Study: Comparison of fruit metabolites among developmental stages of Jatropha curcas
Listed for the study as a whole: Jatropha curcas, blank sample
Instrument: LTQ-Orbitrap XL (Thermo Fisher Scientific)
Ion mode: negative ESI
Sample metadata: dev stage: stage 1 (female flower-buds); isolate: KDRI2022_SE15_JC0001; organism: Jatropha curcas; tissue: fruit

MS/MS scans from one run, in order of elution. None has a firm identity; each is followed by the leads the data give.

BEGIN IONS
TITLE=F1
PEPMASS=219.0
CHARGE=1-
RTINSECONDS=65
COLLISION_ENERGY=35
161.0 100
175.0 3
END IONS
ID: Ion formula probably C8H5Cl2O3-. This scan alone may not settle the call.

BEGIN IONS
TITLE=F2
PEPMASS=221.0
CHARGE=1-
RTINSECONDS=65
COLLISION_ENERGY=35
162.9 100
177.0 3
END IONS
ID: Tentatively 2,4-Dichlorophenoxyacetic acid, O=C(O)COc1ccc(Cl)cc1Cl (C8H6Cl2O3, [M-H]-). Likely class: Benzene and substituted derivatives. What was isolated is the M+2 isotope of that ion.

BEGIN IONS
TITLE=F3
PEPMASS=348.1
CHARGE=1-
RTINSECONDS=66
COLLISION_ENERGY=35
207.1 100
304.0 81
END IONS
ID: Tentatively Ampicillin, CC1(C)SC2C(NC(=O)C(N)c3ccccc3)C(=O)N2C1C(=O)O or a related isomer (C16H19N3O4S, [M-H]-). This scan alone may not settle the call.
Candidates for C16H19N3O4S [M-H]-, with the chance of each: Ampicillin, CC1(C)SC2C(NC(=O)C(N)c3ccccc3)C(=O)N2C1C(=O)O: 0.56; CC1(C)SC2CN(NC(=O)Cc3ccccc3)C(=O)N2C1C(=O)O: 0.06; Penicillin T, CC1(C)SC2C(NC(=O)Cc3ccc(N)cc3)C(=O)N2C1C(=O)O: 0.06; cephradine, CC1=C(C(=O)O)N2C(=O)C(NC(=O)C(N)C3=CCC=CC3)C2SC1: 0.04; not listed: 0.28

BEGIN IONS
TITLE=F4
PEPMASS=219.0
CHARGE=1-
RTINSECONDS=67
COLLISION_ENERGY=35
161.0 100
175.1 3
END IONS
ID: Ion formula probably C8H5Cl2O3-.

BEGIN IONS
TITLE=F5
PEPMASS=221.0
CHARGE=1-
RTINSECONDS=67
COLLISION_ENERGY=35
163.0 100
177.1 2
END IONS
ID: The ion is C8H5Cl2O3-. What was isolated is the M+2 isotope of that ion.

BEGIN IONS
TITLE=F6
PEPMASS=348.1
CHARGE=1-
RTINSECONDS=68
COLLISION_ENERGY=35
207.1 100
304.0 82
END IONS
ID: Tentatively Ampicillin, CC1(C)SC2C(NC(=O)C(N)c3ccccc3)C(=O)N2C1C(=O)O or a related isomer (C16H19N3O4S, [M-H]-). This scan alone may not settle the call.
Candidates for C16H19N3O4S [M-H]-, with the chance of each: Ampicillin, CC1(C)SC2C(NC(=O)C(N)c3ccccc3)C(=O)N2C1C(=O)O: 0.56; CC1(C)SC2CN(NC(=O)Cc3ccccc3)C(=O)N2C1C(=O)O: 0.06; Penicillin T, CC1(C)SC2C(NC(=O)Cc3ccc(N)cc3)C(=O)N2C1C(=O)O: 0.06; cephradine, CC1=C(C(=O)O)N2C(=O)C(NC(=O)C(N)C3=CCC=CC3)C2SC1: 0.04; not listed: 0.28

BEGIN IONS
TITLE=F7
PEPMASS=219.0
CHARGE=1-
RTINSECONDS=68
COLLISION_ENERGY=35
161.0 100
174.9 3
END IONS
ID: The ion is C8H5Cl2O3-.

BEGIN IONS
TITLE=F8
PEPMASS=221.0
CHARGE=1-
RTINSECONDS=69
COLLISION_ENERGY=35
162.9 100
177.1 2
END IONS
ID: The ion is C8H5Cl2O3-. What was isolated is the M+2 isotope of that ion.

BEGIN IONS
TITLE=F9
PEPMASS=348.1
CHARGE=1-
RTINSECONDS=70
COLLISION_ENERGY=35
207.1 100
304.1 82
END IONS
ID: Tentatively Ampicillin, CC1(C)SC2C(NC(=O)C(N)c3ccccc3)C(=O)N2C1C(=O)O or a related isomer (C16H19N3O4S, [M-H]-).
Candidates for C16H19N3O4S [M-H]-, with the chance of each: Ampicillin, CC1(C)SC2C(NC(=O)C(N)c3ccccc3)C(=O)N2C1C(=O)O: 0.32; Penicillin T, CC1(C)SC2C(NC(=O)Cc3ccc(N)cc3)C(=O)N2C1C(=O)O: 0.08; not listed: 0.60

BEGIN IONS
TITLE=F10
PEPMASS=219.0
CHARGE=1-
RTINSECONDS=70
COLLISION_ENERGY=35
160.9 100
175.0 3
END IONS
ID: Ion formula probably C8H5Cl2O3-. This scan alone may not settle the call.

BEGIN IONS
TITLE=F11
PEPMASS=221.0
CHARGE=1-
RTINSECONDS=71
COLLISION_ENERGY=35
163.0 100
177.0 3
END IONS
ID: Ion formula probably C8H5Cl2O3-. What was isolated is the M+2 isotope of that ion.

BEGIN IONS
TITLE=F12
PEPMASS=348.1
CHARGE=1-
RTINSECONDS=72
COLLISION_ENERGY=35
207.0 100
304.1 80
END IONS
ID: Tentatively Ampicillin, CC1(C)SC2C(NC(=O)C(N)c3ccccc3)C(=O)N2C1C(=O)O or a related isomer (C16H19N3O4S, [M-H]-). This scan alone may not settle the call.
Candidates for C16H19N3O4S [M-H]-, with the chance of each: Ampicillin, CC1(C)SC2C(NC(=O)C(N)c3ccccc3)C(=O)N2C1C(=O)O: 0.56; CC1(C)SC2CN(NC(=O)Cc3ccccc3)C(=O)N2C1C(=O)O: 0.06; Penicillin T, CC1(C)SC2C(NC(=O)Cc3ccc(N)cc3)C(=O)N2C1C(=O)O: 0.06; cephradine, CC1=C(C(=O)O)N2C(=O)C(NC(=O)C(N)C3=CCC=CC3)C2SC1: 0.04; not listed: 0.28

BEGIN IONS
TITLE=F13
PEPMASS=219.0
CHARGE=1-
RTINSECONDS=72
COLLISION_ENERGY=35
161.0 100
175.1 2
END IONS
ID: Ion formula probably C8H5Cl2O3-.

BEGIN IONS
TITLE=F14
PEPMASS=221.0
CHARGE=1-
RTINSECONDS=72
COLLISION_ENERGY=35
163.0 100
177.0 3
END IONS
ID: The ion is C8H5Cl2O3-. What was isolated is the M+2 isotope of that ion.

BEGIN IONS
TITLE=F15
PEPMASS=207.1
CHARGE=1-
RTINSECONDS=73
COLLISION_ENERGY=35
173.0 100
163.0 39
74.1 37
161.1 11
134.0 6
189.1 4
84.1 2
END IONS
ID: Ion formula probably C10H11N2OS-. May be an in-source fragment.
